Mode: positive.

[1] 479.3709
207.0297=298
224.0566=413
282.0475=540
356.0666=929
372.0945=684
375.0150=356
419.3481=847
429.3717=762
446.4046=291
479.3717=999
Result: Ion formula probably C29H51O5+. This scan alone may not settle the call. Some main peaks are unassigned, so the spectrum may be mixed. Eluted at 4.6 min.

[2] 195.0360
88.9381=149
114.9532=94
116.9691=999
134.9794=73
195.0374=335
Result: Reads as inorganic or metal-containing ion. (p = 0.80). Eluted at 8.8 min.

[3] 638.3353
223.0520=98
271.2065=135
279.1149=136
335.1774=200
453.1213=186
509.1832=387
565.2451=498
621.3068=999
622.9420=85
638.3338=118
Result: Ion formula probably C33H54NO7P2+. (p = 0.59). Eluted at 4.8 min.
Structure candidates for C33H50O7P2 [M+NH4]+, most likely first: CC(C)(C)c1ccc(OP2OCC3(CO2)COP(=O)(Oc2ccc(C(C)(C)C)cc2C(C)(C)C)OC3)c(C(C)(C)C)c1 (39%) | other (61%)

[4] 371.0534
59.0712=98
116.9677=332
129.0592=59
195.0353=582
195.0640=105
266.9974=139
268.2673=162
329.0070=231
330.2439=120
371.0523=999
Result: Reads as metal adduct ion. This scan alone may not settle the call. (p = 0.76). Eluted at 3.3 min.

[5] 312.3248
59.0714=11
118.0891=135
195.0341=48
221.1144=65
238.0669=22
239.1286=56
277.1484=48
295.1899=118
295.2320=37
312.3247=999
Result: Ion formula probably C20H42NO+. This scan alone may not settle the call. Eluted at 4.5 min.

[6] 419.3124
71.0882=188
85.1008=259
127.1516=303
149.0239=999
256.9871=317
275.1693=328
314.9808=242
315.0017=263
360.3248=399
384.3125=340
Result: Composition C26H43O4+; not identified further. This scan alone may not settle the call. Eluted at 4.5 min.

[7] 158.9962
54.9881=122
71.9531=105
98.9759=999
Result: Reads as inorganic or metal-containing ion. (p = 0.80). Eluted at 18.0 min.

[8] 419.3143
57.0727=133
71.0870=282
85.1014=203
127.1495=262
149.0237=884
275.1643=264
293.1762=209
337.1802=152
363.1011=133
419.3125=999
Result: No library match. Formula: undetermined. Low-mass fragments fit 85.1014 C6H13+. Eluted at 4.8 min.

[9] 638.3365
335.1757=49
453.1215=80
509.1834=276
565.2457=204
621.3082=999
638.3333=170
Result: Ion formula probably C33H54NO7P2+. (p = 0.59). Eluted at 5.1 min.
Structure candidates for C33H50O7P2 [M+NH4]+, most likely first: CC(C)(C)c1ccc(OP2OCC3(CO2)COP(=O)(Oc2ccc(C(C)(C)C)cc2C(C)(C)C)OC3)c(C(C)(C)C)c1 (39%) | other (61%)

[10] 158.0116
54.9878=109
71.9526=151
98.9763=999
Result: Reads as inorganic or metal-containing ion. (p = 0.80). Eluted at 8.8 min.

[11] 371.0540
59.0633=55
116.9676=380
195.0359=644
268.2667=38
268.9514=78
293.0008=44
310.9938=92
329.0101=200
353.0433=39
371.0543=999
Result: Reads as metal adduct ion. (p = 0.78). Eluted at 8.7 min.

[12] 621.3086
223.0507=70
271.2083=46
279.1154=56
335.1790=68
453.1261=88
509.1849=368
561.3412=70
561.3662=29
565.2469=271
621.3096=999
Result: Ion C33H51O7P2+, likely [M+H]+ of C33H50O7P2; structure open. (p = 0.87). Eluted at 5.2 min.
Structure candidates for C33H50O7P2 [M+H]+, most likely first: CC(C)(C)c1ccc(OP2OCC3(CO2)COP(=O)(Oc2ccc(C(C)(C)C)cc2C(C)(C)C)OC3)c(C(C)(C)C)c1 (30%) | CC(C)(C)c1ccc(OP2(=O)OCC3(CO2)COP(=O)(c2ccc(C(C)(C)C)cc2C(C)(C)C)OC3)c(C(C)(C)C)c1 (in silico) (4%) | other (66%)

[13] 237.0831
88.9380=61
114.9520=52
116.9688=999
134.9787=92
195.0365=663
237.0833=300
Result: Reads as calcium adduct ion (CaC8H21O3S+). (p = 0.93). Eluted at 11.3 min.

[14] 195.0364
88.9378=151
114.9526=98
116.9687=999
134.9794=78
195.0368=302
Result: Reads as inorganic or metal-containing ion. (p = 0.80). Eluted at 11.2 min.

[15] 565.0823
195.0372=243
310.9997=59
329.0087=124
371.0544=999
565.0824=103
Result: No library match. Ranked ion formulas (unconfirmed): C16H27N2O16P2+ (score 0.33, explains 91%). Eluted at 5.2 min.

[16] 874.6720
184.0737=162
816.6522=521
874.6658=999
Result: Ion formula probably C52H93NO7P+. Eluted at 8.0 min.

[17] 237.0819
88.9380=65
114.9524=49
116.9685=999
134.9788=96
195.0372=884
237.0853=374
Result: Reads as calcium adduct ion (CaC8H21O3S+). (p = 0.93). Eluted at 7.7 min.

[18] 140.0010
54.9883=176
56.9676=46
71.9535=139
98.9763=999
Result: Reads as inorganic or metal-containing ion. (p = 0.80). Eluted at 18.2 min.

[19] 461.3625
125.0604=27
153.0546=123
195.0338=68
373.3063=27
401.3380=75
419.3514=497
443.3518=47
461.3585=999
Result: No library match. Ranked ion formulas (unconfirmed): C29H49O4+ (score 0.92, explains 51%). Losses from the precursor: C2H2O to 419.3514. Low-mass fragments fit 125.0604 C7H9O2+. Eluted at 4.3 min.

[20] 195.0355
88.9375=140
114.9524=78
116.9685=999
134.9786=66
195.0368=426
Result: Reads as inorganic or metal-containing ion. (p = 0.80). Eluted at 3.2 min.

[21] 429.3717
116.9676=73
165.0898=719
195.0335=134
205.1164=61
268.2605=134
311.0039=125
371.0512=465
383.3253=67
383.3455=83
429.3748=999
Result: Composition C29H49O2+; not identified further. This scan alone may not settle the call. Eluted at 5.2 min.

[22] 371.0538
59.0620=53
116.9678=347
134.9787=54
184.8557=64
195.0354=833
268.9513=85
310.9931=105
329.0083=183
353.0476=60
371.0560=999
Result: Reads as metal adduct ion. (p = 0.78). Eluted at 8.2 min.

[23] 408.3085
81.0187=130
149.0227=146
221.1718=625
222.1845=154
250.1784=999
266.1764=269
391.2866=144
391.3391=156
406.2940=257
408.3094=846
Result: Composition C24H42NO4+; not identified further. This scan alone may not settle the call. Eluted at 3.1 min.

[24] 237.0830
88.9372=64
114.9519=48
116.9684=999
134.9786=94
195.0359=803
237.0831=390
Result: Reads as calcium adduct ion (CaC8H21O3S+). (p = 0.93). Eluted at 8.5 min.

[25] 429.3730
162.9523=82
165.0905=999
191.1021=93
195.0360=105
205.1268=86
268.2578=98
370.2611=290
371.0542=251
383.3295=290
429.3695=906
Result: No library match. Ranked ion formulas (unconfirmed): C29H49O2+ (score 0.21, explains 28%). Eluted at 5.3 min.

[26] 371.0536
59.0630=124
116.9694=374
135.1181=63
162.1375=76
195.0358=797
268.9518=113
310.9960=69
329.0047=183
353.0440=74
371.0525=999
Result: Reads as metal adduct ion. (p = 0.78). Eluted at 11.3 min.

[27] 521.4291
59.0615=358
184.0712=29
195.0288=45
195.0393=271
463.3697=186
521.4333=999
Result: Ion formula probably C31H57N2O4+. Another ion of the same compound would help confirm this. Eluted at 3.9 min.

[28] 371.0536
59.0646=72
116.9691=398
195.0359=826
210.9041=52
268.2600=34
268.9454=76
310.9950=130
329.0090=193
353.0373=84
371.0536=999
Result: Reads as metal adduct ion. (p = 0.78). Eluted at 8.5 min.

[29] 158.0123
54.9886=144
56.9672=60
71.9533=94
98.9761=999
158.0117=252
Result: Reads as inorganic or metal-containing ion. (p = 0.80). Eluted at 11.5 min.

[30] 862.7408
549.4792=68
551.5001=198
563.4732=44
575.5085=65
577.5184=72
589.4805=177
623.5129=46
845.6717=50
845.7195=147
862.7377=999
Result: Ion formula probably C53H98NO7+. What was isolated is the M+2 isotope of that ion. Eluted at 9.6 min.

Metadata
Organism: Homo sapiens
Treatment: electroconvulsive therapy
Time: baseline before first ECT
Method: QTOF positive mode
Clinical group: treatment-resistant depression
Material: blood plasma
Study: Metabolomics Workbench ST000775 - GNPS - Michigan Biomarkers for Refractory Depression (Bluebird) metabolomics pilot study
